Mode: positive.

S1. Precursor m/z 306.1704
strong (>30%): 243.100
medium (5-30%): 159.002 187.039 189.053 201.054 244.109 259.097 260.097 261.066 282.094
Best ion formula, uncertain: C17H24NO4+. Estimated probability 0.71. Eluted at 3.9 min.
Peak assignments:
  243.100: C15H15O3+ loss of C2H9NO
  189.053: C11H9O3+

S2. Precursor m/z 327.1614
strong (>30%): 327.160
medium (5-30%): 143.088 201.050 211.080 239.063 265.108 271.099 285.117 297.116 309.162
Best ion formula, uncertain: C20H23O4+. This scan alone may not settle the call. Eluted at 3.7 min.

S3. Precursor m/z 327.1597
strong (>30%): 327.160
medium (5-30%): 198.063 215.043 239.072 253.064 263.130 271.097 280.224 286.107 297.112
Best ion formula, uncertain: C20H23O4+. Eluted at 4.4 min.

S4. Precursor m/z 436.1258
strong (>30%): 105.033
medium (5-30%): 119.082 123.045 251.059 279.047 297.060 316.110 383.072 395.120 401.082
Best ion formula, uncertain: C20H22NO10+. This scan alone may not settle the call. Estimated probability 0.86. Eluted at 3.8 min.
Peak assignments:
  383.072: C20H15O8+ loss of 2 H2O + NH3
  297.060: C13H13O8+
  123.045: C7H7O2+
  105.033: C7H5O+

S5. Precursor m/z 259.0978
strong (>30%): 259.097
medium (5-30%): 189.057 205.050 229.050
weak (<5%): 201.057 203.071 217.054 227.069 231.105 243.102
The ion is C15H15O4+. This scan alone may not settle the call. Estimated probability 0.98. Eluted at 4.0 min.
Structure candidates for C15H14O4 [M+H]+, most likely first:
  5-Methoxyseselin, COc1cc2c(c3oc(=O)ccc13)C=CC(C)(C)O2 (0.19)
  4-methoxy-8,8-dimethylpyrano[2,3-f]chromen-2-one, COc1cc(=O)oc2c3c(ccc12)OC(C)(C)C=C3 (0.06)
  Luvangetin, COc1c2c(cc3ccc(=O)oc13)C=CC(C)(C)O2 (0.06)
  Alloxanthoxyletin, COc1cc2oc(=O)ccc2c2c1C=CC(C)(C)O2 (0.05)
  Xanthoxyletin, COc1c2c(cc3oc(=O)ccc13)OC(C)(C)C=C2 (0.03)
  not listed (0.61)
Peak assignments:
  259.097: precursor
  229.050: C13H9O4+ loss of C2H6
  227.069: C14H11O3+ loss of CH4O
  205.050: C11H9O4+ loss of C4H6
  203.071: C12H11O3+ loss of C3H4O

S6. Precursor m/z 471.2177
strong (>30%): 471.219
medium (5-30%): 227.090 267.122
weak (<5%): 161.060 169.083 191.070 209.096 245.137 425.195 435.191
C21H36NaO10+; most likely C21H36O10 as [M+Na]+. No structure assigned. This scan alone may not settle the call. Estimated probability 0.91. Eluted at 4.3 min.
Peak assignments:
  471.219: precursor
  209.096: C15H13O+
  191.070: C11H11O3+
  169.083: C7H14NaO3+
  161.060: C10H9O2+

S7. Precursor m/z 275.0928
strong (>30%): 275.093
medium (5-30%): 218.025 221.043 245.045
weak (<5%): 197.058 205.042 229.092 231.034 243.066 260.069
C15H15O5+; most likely C15H14O5 as [M+H]+. No structure assigned. Likely class: Coumarins and derivatives. Estimated probability 0.90. Eluted at 4.3 min.
Peak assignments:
  275.093: precursor
  245.045: C13H9O5+ loss of C2H6
  243.066: C14H11O4+ loss of CH4O
  221.043: C11H9O5+ loss of C4H6
  197.058: C13H9O2+ loss of C2H6O3

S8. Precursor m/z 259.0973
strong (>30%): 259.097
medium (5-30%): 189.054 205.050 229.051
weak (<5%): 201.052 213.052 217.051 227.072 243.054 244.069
C15H15O4+; most likely C15H14O4 as [M+H]+. No structure assigned. Estimated probability 0.85. Eluted at 3.7 min.
Structure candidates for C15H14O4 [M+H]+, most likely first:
  Xanthoxyletin, COc1c2c(cc3oc(=O)ccc13)OC(C)(C)C=C2 (0.24)
  5-Methoxyseselin, COc1cc2c(c3oc(=O)ccc13)C=CC(C)(C)O2 (0.07)
  not listed (0.69)
Peak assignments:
  259.097: precursor
  229.051: C13H9O4+ loss of C2H6
  227.072: C14H11O3+ loss of CH4O
  217.051: C12H9O4+ loss of C3H6
  205.050: C11H9O4+ loss of C4H6
  189.054: C11H9O3+ loss of C4H6O

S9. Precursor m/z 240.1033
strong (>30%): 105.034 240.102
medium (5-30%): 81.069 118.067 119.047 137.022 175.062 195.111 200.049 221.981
The ion is C15H14NO2+. This scan alone may not settle the call. Estimated probability 0.98. Eluted at 4.4 min.
Peak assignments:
  240.102: precursor
  105.034: C7H5O+
  81.069: C6H9+

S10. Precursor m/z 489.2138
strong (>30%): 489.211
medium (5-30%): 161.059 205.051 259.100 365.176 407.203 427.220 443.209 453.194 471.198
Best ion formula, uncertain: C26H33O9+. Estimated probability 0.60. Eluted at 4.3 min.
Structure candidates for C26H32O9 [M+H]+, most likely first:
  isolimonoic acid, CC1(C)OCC2(C(O)CC(=O)O)C1CC(=O)C1(C)C2CCC2(C)C(c3ccoc3)OC(=O)C3OC321 (0.04)
  Limonoate A-ring-lactone, CC1(C)OC2CC(=O)OCC23C1CC(=O)C1(C)C3CCC(C)(C(O)c2ccoc2)C12OC2C(=O)O (0.04)
  Ichangin, CC(C)(O)C1CC(=O)C2(C)C(CCC3(C)C(c4ccoc4)OC(=O)C4OC432)C12COC(=O)CC2O (0.03)
  not listed (0.89)
Peak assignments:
  489.211: precursor
  471.198: C26H31O8+ loss of H2O
  453.194: C26H29O7+ loss of 2 H2O
  443.209: C25H31O7+ loss of CH2O2
  407.203: C22H31O7+ loss of C4H2O2
  365.176: C23H25O4+
  161.059: C10H9O2+

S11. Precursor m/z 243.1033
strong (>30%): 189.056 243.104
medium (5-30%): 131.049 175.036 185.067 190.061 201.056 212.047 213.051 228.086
Best ion formula, uncertain: C15H15O3+. Likely class: Coumarins and derivatives. Estimated probability 0.88. Eluted at 4.0 min.
Structure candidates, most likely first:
  Auraptenol, C=C(C)C(O)Cc1c(OC)ccc2ccc(=O)oc12 as [M+H-H2O]+ (0.14)
  Meranzin, COc1ccc2ccc(=O)oc2c1CC(O)C(C)(C)O as [M+H-2H2O]+ (0.04)
  not listed (0.82)
Peak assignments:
  243.104: precursor
  189.056: C11H9O3+ loss of C4H6
  131.049: C9H7O+

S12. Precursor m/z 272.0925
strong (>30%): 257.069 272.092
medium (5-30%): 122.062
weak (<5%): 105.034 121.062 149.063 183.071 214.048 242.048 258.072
The ion is C15H14NO4+. This scan alone may not settle the call. Estimated probability 0.92. Eluted at 4.4 min.
Peak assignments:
  272.092: precursor
  214.048: C12H8NO3+ loss of C3H6O
  105.034: C7H5O+

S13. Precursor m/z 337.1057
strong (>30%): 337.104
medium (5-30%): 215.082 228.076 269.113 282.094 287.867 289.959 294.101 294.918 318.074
Best ion formula, uncertain: C18H18NaO5+. This scan alone may not settle the call. Eluted at 4.1 min.

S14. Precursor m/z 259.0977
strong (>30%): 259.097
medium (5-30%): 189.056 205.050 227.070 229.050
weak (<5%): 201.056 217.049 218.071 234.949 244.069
C15H15O4+; most likely C15H14O4 as [M+H]+. No structure assigned. Estimated probability 0.86. Eluted at 4.3 min.
Structure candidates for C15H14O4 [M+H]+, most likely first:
  Xanthoxyletin, COc1c2c(cc3oc(=O)ccc13)OC(C)(C)C=C2 (0.24)
  5-Methoxyseselin, COc1cc2c(c3oc(=O)ccc13)C=CC(C)(C)O2 (0.07)
  not listed (0.69)
Peak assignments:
  259.097: precursor
  229.050: C13H9O4+ loss of C2H6
  227.070: C14H11O3+ loss of CH4O
  217.049: C12H9O4+ loss of C3H6
  205.050: C11H9O4+ loss of C4H6
  201.056: C12H9O3+ loss of C3H6O
  189.056: C11H9O3+ loss of C4H6O

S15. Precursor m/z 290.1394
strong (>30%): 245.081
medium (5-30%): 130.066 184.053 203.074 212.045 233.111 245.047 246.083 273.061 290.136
Best ion formula, uncertain: C16H20NO4+. This scan alone may not settle the call. Estimated probability 0.80. Eluted at 3.8 min.
Peak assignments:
  290.136: precursor
  245.081: C14H13O4+ loss of C2H7N
  130.066: C9H8N+

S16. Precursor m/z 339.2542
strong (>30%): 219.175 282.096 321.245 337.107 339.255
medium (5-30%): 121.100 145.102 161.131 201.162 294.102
Best ion formula, uncertain: C20H35O4+. Estimated probability 0.84. Eluted at 4.3 min.
Peak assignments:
  339.255: precursor
  321.245: C20H33O3+ loss of H2O
  219.175: C15H23O+
  161.131: C12H17+
  145.102: C11H13+
  121.100: C9H13+

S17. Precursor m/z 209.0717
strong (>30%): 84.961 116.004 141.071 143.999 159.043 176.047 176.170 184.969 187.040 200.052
Fragments with one fitting formula: 141.071 C11H9+. Formula: undetermined. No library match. Eluted at 4.0 min.

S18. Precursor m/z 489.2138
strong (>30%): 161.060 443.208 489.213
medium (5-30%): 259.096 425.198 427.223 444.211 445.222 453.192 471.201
The ion is C26H33O9+. This scan alone may not settle the call. Estimated probability 0.96. Eluted at 4.3 min.
Structure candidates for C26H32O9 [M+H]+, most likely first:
  isolimonoic acid, CC1(C)OCC2(C(O)CC(=O)O)C1CC(=O)C1(C)C2CCC2(C)C(c3ccoc3)OC(=O)C3OC321 (0.12)
  Limonoate A-ring-lactone, CC1(C)OC2CC(=O)OCC23C1CC(=O)C1(C)C3CCC(C)(C(O)c2ccoc2)C12OC2C(=O)O (0.08)
  Ichangin, CC(C)(O)C1CC(=O)C2(C)C(CCC3(C)C(c4ccoc4)OC(=O)C4OC432)C12COC(=O)CC2O (0.06)
  CC1(C)OC(CC(=O)O)C2(CO)C1CC(=O)C1(C)C2CCC2(C)C(c3ccoc3)OC(=O)C3OC321 (0.04)
  not listed (0.70)
Peak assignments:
  489.213: precursor
  471.201: C26H31O8+ loss of H2O
  453.192: C26H29O7+ loss of 2 H2O
  445.222: C25H33O7+ loss of CO2
  443.208: C25H31O7+ loss of CH2O2
  425.198: C25H29O6+ loss of CH2O2 + H2O
  259.096: C15H15O4+
  161.060: C10H9O2+

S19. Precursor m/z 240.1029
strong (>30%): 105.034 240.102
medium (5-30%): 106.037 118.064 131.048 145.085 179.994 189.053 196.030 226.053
C15H14NO2+; most likely C15H13NO2 as [M+H]+. No structure assigned. This scan alone may not settle the call. Estimated probability 0.84. Eluted at 4.4 min.
Peak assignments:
  240.102: precursor
  131.048: C9H7O+
  118.064: C8H8N+
  105.034: C7H5O+

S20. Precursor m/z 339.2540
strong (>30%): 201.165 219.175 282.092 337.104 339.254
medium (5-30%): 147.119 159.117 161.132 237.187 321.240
Best ion formula, uncertain: C20H35O4+. This scan alone may not settle the call. Eluted at 4.3 min.

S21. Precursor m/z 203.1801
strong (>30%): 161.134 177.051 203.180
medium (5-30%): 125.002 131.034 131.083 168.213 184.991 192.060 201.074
Best ion formula, uncertain: C15H23+. This scan alone may not settle the call. Much of the strong signal is not assigned to this ion. Eluted at 4.2 min.

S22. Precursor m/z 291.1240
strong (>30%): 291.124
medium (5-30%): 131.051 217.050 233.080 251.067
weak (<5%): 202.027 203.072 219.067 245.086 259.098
Best ion formula, uncertain: C16H19O5+. Eluted at 4.0 min.

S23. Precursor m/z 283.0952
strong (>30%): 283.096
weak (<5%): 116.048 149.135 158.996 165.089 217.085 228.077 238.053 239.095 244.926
Best ion formula, uncertain: C15H16NaO4+. This ion alone may not settle the call. Eluted at 4.0 min.

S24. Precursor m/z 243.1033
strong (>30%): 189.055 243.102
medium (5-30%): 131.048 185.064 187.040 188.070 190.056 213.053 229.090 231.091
Best ion formula, uncertain: C15H15O3+. Eluted at 4.0 min.

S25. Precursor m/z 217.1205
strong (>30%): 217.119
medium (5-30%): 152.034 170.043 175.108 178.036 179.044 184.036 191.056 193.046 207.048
The ion is C12H18NaO2+. This ion alone may not settle the call. Eluted at 4.3 min.

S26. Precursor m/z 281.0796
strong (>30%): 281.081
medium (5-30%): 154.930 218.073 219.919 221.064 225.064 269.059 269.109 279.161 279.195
Best ion formula, uncertain: C15H14NaO4+. This ion alone may not settle the call. Eluted at 4.1 min.

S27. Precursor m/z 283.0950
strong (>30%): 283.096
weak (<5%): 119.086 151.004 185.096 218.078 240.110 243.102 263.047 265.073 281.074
The ion is C15H16NaO4+. This ion alone may not settle the call. Eluted at 3.9 min.

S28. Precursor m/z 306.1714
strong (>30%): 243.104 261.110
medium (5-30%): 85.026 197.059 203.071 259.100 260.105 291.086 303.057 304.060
Best ion formula, uncertain: C17H24NO4+. This scan alone may not settle the call. Eluted at 3.9 min.

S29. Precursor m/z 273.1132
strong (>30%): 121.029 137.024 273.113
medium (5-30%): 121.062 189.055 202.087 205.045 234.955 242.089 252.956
Best ion formula, uncertain: C16H17O4+. This scan alone may not settle the call. Much of the strong signal is not assigned to this ion. Eluted at 4.0 min.

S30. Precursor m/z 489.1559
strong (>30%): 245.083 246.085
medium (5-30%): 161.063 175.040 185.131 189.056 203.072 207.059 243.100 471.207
The ion is C28H25O8+. This scan alone may not settle the call. Much of the strong signal is not assigned to this ion. Eluted at 3.9 min.

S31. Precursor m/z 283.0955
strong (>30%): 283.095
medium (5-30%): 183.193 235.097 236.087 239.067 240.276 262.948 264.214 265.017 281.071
Best ion formula, uncertain: C15H16NaO4+. This ion alone may not settle the call. Eluted at 4.1 min.

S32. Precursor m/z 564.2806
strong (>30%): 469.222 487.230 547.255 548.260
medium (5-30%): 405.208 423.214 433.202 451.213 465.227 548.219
Best ion formula, uncertain: C29H42NO10+. Estimated probability 0.58. Eluted at 3.7 min.
Peak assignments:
  547.255: C29H39O10+ loss of NH3
  487.230: C27H35O8+ loss of C2H7NO2
  469.222: C27H33O7+ loss of C2H9NO3
  465.227: C28H33O6+ loss of CH9NO4
  451.213: C27H31O6+
  433.202: C27H29O5+
  423.214: C26H31O5+
  405.208: C26H29O4+

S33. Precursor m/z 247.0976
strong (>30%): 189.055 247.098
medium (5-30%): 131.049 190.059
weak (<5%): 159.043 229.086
[M+H]+ of C14H14O4; a weak lead is 7-methoxy-8-(3-oxobutyl)chromen-2-one, COc1ccc2ccc(=O)oc2c1CCC(C)=O or something close to it. Likely class: Coumarins and derivatives. Estimated probability 0.51. Eluted at 3.7 min.
Structure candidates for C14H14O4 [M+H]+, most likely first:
  7-methoxy-8-(3-oxobutyl)chromen-2-one, COc1ccc2ccc(=O)oc2c1CCC(C)=O (0.42)
  not listed (0.58)
Peak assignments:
  247.098: precursor
  189.055: C11H9O3+ loss of C3H6O
  131.049: C9H7O+

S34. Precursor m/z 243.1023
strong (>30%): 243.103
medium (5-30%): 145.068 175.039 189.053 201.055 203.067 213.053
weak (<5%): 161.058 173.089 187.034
The ion is C15H15O3+. Eluted at 4.1 min.

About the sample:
Source: Citrus sinensis
Instrument: maXis 4G
Preparation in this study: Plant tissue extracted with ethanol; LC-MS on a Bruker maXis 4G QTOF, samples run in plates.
Study design: Citrus trees in groves affected by huanglongbing (HLB, citrus greening) were sampled for leaves, roots and budwood, and extracted with ethanol for untargeted metabolomics. The design compares tissues and disease ratings across rootstocks, scions and groves.
Material: Roots
Genotype: rootstock: Sour Orange
Hlb disease rating: 3
Health: Non-Survivor
Strain: Parson Brown
Study: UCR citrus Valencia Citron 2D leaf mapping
